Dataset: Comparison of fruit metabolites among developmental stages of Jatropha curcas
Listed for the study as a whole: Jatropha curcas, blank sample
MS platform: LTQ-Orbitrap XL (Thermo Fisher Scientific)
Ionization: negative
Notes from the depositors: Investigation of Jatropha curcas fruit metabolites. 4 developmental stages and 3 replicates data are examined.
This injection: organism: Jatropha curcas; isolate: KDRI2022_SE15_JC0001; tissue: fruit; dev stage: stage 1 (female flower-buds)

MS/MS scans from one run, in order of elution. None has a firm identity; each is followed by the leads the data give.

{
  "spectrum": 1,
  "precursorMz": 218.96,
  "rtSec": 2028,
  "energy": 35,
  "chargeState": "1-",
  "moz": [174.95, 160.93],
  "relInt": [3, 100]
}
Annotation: Ion formula probably C8H5Cl2O3-. This scan alone may not settle the call.

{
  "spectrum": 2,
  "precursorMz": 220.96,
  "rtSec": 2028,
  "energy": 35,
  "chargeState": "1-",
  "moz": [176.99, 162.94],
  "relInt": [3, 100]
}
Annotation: [M-H]- of C8H6Cl2O3; best candidate, uncertain: 2,4-Dichlorophenoxyacetic acid, O=C(O)COc1ccc(Cl)cc1Cl. Likely class: Benzene and substituted derivatives. What was isolated is the M+2 isotope of that ion. Estimated probability 0.62.

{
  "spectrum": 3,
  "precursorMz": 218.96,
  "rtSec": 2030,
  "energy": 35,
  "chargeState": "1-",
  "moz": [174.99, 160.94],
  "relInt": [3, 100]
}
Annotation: The ion is C8H5Cl2O3-. This scan alone may not settle the call.

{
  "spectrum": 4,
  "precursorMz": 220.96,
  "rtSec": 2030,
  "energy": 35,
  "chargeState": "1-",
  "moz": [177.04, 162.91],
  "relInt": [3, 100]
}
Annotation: The ion is C8H5Cl2O3-. What was isolated is the M+2 isotope of that ion.

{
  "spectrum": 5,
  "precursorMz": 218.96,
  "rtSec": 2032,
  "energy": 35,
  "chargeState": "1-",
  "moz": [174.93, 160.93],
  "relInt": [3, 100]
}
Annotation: Ion formula probably C8H5Cl2O3-. This scan alone may not settle the call.

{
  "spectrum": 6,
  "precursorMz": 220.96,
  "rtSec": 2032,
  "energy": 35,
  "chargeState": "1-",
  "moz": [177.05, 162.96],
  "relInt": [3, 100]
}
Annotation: The ion is C8H5Cl2O3-. What was isolated is the M+2 isotope of that ion.

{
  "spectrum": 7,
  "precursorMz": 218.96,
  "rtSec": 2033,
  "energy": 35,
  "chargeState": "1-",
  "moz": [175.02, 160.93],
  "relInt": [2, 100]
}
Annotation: Ion formula probably C8H5Cl2O3-.

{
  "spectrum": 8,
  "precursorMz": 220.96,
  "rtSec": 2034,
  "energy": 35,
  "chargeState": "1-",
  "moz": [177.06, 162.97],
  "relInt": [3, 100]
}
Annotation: The ion is C8H5Cl2O3-. What was isolated is the M+2 isotope of that ion.

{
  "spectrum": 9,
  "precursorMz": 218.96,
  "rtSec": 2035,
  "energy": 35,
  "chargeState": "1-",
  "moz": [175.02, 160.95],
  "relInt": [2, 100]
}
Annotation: Ion formula probably C8H5Cl2O3-.

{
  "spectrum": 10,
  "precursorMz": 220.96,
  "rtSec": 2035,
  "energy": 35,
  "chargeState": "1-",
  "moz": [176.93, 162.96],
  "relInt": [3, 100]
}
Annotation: The ion is C8H5Cl2O3-. What was isolated is the M+2 isotope of that ion.

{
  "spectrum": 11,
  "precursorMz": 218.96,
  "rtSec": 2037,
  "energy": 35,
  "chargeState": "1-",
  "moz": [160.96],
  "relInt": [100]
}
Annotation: [M-H]- of C8H6Cl2O3; a weak lead is 2,4-Dichlorophenoxyacetic acid, O=C(O)COc1ccc(Cl)cc1Cl or something close to it. Likely class: Benzene and substituted derivatives. Estimated probability 0.61.
Candidates for C8H6Cl2O3 [M-H]-, with the chance of each: 0.50 2,4-Dichlorophenoxyacetic acid, O=C(O)COc1ccc(Cl)cc1Cl; 0.04 3,4-dichlorophenoxyacetic acid, O=C(O)COc1ccc(Cl)c(Cl)c1; 0.46 not listed

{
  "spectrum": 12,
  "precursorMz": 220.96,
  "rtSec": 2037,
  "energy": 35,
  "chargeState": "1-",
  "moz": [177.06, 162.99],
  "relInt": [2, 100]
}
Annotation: The ion is C8H5Cl2O3-. What was isolated is the M+2 isotope of that ion.

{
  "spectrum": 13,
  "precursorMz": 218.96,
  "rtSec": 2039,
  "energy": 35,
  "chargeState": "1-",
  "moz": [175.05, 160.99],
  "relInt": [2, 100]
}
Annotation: Ion formula probably C8H5Cl2O3-. This scan alone may not settle the call.

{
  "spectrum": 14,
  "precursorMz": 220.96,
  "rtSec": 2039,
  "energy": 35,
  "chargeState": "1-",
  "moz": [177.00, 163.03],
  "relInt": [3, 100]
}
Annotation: The ion is C8H5Cl2O3-. What was isolated is the M+2 isotope of that ion.

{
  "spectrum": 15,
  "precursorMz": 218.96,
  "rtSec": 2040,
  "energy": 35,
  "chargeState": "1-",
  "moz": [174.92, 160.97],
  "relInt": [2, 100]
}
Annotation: The ion is C8H5Cl2O3-. This scan alone may not settle the call.

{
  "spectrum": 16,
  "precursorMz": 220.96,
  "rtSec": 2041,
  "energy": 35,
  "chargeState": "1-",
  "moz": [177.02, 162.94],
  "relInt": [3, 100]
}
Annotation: Ion formula probably C8H5Cl2O3-. What was isolated is the M+2 isotope of that ion.

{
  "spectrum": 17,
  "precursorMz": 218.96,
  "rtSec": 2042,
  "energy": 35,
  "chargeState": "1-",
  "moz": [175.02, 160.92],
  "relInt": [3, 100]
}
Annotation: The ion is C8H5Cl2O3-. This scan alone may not settle the call.

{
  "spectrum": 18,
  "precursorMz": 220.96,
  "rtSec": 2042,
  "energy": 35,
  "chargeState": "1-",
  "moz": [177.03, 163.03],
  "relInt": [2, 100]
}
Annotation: The ion is C8H5Cl2O3-. What was isolated is the M+2 isotope of that ion.

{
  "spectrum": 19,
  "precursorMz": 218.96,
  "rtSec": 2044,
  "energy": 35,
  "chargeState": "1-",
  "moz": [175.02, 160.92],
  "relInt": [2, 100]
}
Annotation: Ion formula probably C8H5Cl2O3-.

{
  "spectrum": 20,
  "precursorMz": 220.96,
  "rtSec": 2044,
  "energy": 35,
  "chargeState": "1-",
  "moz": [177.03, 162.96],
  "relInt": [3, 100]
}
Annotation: The ion is C8H5Cl2O3-. What was isolated is the M+2 isotope of that ion.

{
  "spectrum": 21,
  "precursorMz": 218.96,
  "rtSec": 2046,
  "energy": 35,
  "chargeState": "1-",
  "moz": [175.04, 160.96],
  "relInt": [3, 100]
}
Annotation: The ion is C8H5Cl2O3-.

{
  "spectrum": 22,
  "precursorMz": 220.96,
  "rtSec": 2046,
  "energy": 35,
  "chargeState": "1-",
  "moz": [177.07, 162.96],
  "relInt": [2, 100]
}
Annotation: The ion is C8H5Cl2O3-. What was isolated is the M+2 isotope of that ion.

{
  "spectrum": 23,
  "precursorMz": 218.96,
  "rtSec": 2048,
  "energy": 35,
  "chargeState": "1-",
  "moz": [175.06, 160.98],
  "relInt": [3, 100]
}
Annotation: Ion formula probably C8H5Cl2O3-.

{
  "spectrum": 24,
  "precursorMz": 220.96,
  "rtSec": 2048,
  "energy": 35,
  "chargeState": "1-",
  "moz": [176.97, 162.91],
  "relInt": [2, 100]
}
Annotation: Reads as inorganic or metal-containing ion. This scan alone may not settle the call. Estimated probability 0.78.

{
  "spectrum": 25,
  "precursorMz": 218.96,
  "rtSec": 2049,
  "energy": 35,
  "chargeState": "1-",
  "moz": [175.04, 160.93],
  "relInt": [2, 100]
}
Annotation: Ion formula probably C8H5Cl2O3-.

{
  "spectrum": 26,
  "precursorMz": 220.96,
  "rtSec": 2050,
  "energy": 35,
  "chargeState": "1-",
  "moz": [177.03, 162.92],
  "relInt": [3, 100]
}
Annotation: The ion is C8H5Cl2O3-. What was isolated is the M+2 isotope of that ion.

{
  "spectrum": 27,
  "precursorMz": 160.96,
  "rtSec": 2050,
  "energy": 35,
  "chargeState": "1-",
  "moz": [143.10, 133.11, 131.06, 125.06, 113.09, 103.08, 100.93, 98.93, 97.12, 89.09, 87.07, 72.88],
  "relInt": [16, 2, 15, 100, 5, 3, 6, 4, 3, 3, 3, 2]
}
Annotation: Ion formula probably C6H3Cl2O-. Possibly formed in the source.

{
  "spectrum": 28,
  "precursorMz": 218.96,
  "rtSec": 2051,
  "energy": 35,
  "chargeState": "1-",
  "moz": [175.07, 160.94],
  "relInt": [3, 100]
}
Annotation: The ion is C8H5Cl2O3-. This scan alone may not settle the call.

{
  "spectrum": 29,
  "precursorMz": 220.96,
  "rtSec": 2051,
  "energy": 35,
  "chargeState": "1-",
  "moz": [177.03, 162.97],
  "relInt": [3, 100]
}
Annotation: [M-H]- of C8H6Cl2O3; a weak lead is 2,4-Dichlorophenoxyacetic acid, O=C(O)COc1ccc(Cl)cc1Cl or something close to it. What was isolated is the M+2 isotope of that ion. Estimated probability 0.60.
